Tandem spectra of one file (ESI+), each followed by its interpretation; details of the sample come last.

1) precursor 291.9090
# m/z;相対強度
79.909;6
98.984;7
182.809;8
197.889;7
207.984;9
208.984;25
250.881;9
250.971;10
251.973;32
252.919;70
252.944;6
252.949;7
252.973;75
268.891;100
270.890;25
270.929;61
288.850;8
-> Likely inorganic or metal-containing ion. Confidence 0.80. RT 1.7 min.

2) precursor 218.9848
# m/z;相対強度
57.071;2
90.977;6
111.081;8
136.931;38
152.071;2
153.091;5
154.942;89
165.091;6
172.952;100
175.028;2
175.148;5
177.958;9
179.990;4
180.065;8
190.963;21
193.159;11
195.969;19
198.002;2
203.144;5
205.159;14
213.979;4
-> Likely inorganic or metal-containing ion. Confidence 0.80. RT 1.7 min.

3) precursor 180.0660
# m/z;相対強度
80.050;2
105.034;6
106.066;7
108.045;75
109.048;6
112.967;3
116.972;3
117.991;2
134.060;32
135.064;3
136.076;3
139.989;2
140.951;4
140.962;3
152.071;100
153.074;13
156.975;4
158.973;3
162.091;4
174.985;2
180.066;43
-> Likely formula C9H9NO3 ([M+H]+, ion C9H10NO3+). Confidence 0.89. RT 1.7 min.
Fragment ions: 105.034 C7H5O+ (C2H5NO2 lost) | 106.066 C7H8N+ (C2H2O3 lost) | 108.045 C6H6NO+ (C3H4O2 lost) | 134.060 C8H8NO+ (CH2O2 lost) | 152.071 C8H10NO2+ (CO lost) | 180.066 C9H10NO3+ (precursor)

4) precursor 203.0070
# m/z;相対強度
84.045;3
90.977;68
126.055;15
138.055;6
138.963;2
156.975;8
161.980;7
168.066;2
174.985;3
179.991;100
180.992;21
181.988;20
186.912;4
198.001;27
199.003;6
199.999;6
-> No confident formula. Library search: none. RT 1.7 min.

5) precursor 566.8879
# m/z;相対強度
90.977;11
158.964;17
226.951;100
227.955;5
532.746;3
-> Likely inorganic or metal-containing ion. Confidence 0.80. RT 1.7 min.

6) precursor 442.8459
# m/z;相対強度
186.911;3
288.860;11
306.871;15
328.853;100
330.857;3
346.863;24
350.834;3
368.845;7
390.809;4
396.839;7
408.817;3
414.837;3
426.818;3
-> Likely inorganic or metal-containing ion. Confidence 0.80. RT 1.8 min.

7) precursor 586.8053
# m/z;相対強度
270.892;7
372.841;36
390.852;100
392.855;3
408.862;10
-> Likely inorganic or metal-containing ion. Confidence 0.80. RT 1.9 min.

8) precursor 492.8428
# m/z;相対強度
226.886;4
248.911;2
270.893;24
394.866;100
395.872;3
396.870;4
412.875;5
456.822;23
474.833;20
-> Likely inorganic or metal-containing ion. Confidence 0.80. RT 1.9 min.

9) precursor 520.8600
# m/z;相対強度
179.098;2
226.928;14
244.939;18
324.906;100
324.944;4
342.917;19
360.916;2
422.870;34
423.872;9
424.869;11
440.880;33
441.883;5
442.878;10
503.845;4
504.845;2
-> Likely inorganic or metal-containing ion. Confidence 0.80. RT 2.0 min.

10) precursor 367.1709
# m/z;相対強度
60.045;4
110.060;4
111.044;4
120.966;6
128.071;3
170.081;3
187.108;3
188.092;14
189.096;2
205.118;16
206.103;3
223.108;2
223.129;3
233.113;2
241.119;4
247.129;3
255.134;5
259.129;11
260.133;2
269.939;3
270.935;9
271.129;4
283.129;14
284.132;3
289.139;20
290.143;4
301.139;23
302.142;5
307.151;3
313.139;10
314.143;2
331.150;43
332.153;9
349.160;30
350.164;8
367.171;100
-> Small ions: 128.071 C6H10NO2+, 111.044 C6H7O2+, 110.060 C6H8NO+, 60.045 C2H6NO+. No confident formula. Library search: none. RT 2.0 min.

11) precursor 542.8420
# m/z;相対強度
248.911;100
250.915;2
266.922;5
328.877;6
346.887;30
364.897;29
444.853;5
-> Likely inorganic or metal-containing ion. Confidence 0.80. RT 2.1 min.

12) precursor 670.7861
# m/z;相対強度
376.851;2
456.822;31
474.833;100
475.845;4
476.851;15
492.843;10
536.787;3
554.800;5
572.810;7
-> Likely inorganic or metal-containing ion. Confidence 0.80. RT 2.1 min.

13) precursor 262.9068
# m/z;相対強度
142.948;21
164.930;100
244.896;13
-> Likely inorganic or metal-containing ion. Confidence 0.80. RT 2.3 min.

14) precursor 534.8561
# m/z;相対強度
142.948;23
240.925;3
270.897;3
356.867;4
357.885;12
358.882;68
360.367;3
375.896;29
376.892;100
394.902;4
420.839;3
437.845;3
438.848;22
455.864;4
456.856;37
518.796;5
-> Likely inorganic or metal-containing ion. Confidence 0.80. RT 2.3 min.

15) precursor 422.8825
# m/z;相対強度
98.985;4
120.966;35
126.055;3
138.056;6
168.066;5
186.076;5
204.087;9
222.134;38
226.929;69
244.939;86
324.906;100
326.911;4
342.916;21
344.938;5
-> Likely inorganic or metal-containing ion. Confidence 0.80. RT 2.3 min.

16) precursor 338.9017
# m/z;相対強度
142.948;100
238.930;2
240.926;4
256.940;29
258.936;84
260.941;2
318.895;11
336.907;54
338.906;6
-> Likely inorganic or metal-containing ion. Confidence 0.80. RT 2.4 min.

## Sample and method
Organism: Clostridium difficile
Mass spectrometer: UHPLC dionex 3000- qExactive Focus
Medium: sporulation medium
Material: peptidoglycan muropeptides from vegetative cells
Strain: 630Δerm
Time: 6 h exponential growth
Title: 2020 LCMS CdifficilePGs deacetylation
Keywords: N-deacetylase, Lysozyme, peptidoglycan
